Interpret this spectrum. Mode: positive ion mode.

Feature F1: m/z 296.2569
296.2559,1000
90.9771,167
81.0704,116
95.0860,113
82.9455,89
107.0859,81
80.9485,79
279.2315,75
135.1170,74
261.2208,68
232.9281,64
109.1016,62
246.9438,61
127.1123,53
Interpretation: Neutral losses: NH3 to 279.2315, H2O + NH3 to 261.2208. Eluted at 254 s.

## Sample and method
Instrument: Q Exactive
Study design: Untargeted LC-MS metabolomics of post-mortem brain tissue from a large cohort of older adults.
This injection: run type: blank
Title: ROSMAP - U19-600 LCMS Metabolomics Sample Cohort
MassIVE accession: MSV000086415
